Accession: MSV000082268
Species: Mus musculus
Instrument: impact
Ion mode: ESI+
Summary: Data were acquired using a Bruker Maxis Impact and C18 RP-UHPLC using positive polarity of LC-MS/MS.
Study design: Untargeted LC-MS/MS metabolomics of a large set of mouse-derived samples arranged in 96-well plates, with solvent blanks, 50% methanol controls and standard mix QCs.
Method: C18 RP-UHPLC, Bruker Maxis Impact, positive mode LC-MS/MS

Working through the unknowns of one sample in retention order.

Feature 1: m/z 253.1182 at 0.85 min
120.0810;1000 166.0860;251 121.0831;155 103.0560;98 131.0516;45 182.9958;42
[M+H]+ of C12H16N2O4; a weak lead is Ser-phe, NC(CO)C(=O)NC(Cc1ccccc1)C(=O)O or something close to it. Class: Carboxylic acids and derivatives.
Structure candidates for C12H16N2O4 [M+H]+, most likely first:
  Ser-phe, NC(CO)C(=O)NC(Cc1ccccc1)C(=O)O (68%)
  other (32%)
Annotated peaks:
  120.0810 C8H10N+
  166.0860 C9H12NO2+

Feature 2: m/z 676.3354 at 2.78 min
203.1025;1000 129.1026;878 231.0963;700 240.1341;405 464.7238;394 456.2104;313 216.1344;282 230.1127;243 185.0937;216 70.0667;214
Small ions: 129.1026 C6H13N2O+.

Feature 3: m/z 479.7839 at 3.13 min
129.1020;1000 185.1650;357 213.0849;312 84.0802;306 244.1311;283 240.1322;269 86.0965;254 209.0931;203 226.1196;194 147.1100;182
Small ions: 129.1020 C6H13N2O+, 86.0965 C5H12N+, 84.0802 C5H10N+. Possible markers: 86.0965 (leucine or isoleucine immonium), 84.0802 (lysine or pipecolate immonium).

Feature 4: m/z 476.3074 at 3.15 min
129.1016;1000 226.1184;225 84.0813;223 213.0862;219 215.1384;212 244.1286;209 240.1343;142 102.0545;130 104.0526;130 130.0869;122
Tentative composition C21H42N5O7+.
Annotated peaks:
  84.0813 C5H10N+
  102.0545 C4H8NO2+
  129.1016 C6H13N2O+
  130.0869 C6H12NO2+
  213.0862 C9H13N2O4+
  215.1384 C10H19N2O3+
  226.1184 C10H16N3O3+
  240.1343 C11H18N3O3+
  244.1286 C10H18N3O4+

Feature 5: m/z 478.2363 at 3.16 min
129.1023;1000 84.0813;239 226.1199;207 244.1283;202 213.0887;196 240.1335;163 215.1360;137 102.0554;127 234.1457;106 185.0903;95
Small ions: 129.1023 C6H13N2O+, 102.0554 C4H8NO2+, 84.0813 C5H10N+. Possible markers: 84.0813 (lysine or pipecolate immonium).

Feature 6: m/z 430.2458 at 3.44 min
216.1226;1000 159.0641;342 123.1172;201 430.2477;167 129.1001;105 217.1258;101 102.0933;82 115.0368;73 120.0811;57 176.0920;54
[M+H]+ of C21H35NO8, probably COC(=O)CCC(=O)OCCN1C(C)(C)CC(OC(=O)CCC(=O)OC)CC1(C)C. Class: Carboxylic acids and derivatives.
Structure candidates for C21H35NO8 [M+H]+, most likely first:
  COC(=O)CCC(=O)OCCN1C(C)(C)CC(OC(=O)CCC(=O)OC)CC1(C)C (77%)
  other (23%)
Annotated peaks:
  120.0811 C8H10N+
  123.1172 C9H15+
  159.0641 C7H11O4+ (*CCOC(=O)CCC(=O)OC)
  176.0920 C7H14NO4+
  216.1226 C10H18NO4+
  430.2477 C21H36NO8+ (precursor)

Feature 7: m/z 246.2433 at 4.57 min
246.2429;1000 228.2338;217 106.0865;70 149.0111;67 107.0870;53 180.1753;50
Ion formula C14H32NO2+; adduct and structure open.

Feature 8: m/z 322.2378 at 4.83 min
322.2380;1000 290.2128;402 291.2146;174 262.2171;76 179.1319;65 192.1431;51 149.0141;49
Ion formula C19H32NO3+; adduct and structure open. This scan alone may not settle the call.

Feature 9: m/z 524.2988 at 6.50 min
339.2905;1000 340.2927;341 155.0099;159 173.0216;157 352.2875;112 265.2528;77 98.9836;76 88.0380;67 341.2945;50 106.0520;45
Ion formula C24H47NO9P+; adduct and structure open. This scan alone may not settle the call.

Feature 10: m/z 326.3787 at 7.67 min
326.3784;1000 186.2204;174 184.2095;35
Likely Didecyl-dimethylammonium, CCCCCCCCCC[N+](C)(C)CCCCCCCCCC or a close isomer (C22H48N, [M]+). Class: Organonitrogen compounds. This scan alone may not settle the call.
Structure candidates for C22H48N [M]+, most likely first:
  Didecyl-dimethylammonium, CCCCCCCCCC[N+](C)(C)CCCCCCCCCC (76%)
  other (24%)
Annotated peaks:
  186.2204 C12H28N+
  326.3784 C22H48N+ (precursor)

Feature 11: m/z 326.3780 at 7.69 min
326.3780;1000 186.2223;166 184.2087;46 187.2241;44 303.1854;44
[M]+ of C22H48N; a weak lead is Didecyl-dimethylammonium, CCCCCCCCCC[N+](C)(C)CCCCCCCCCC or something close to it. Class: Organonitrogen compounds. This scan alone may not settle the call.
Structure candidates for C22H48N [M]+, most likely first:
  Didecyl-dimethylammonium, CCCCCCCCCC[N+](C)(C)CCCCCCCCCC (60%)
  other (40%)
Annotated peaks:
  186.2223 C12H28N+
  326.3780 C22H48N+ (precursor)

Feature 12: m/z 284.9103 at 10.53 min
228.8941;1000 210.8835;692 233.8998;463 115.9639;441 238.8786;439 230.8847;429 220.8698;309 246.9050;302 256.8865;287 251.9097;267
Likely inorganic or metal-containing ion.

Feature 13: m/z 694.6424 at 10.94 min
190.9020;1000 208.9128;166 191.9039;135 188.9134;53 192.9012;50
Likely inorganic or metal-containing ion.

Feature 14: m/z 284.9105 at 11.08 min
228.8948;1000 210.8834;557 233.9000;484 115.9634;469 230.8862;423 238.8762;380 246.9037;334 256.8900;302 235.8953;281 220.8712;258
Likely inorganic or metal-containing ion.

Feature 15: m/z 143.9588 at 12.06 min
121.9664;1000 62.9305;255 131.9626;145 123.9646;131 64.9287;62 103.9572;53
Likely inorganic or metal-containing ion.

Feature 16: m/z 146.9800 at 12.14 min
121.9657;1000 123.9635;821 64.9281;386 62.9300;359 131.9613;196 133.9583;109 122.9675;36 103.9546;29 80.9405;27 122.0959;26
Likely inorganic or metal-containing ion.

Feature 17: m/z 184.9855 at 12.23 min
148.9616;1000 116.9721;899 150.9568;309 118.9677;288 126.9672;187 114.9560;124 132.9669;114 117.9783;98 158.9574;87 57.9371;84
Likely inorganic or metal-containing ion.

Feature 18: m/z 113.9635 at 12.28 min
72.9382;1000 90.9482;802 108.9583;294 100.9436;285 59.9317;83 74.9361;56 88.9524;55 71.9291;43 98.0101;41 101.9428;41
Likely inorganic or metal-containing ion.

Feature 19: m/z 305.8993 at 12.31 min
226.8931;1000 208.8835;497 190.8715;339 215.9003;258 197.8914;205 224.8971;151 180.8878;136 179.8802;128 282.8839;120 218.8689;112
Likely inorganic or metal-containing ion.

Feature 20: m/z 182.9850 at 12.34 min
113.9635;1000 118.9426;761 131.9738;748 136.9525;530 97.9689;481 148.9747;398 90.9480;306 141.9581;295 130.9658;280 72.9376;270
Likely inorganic or metal-containing ion.
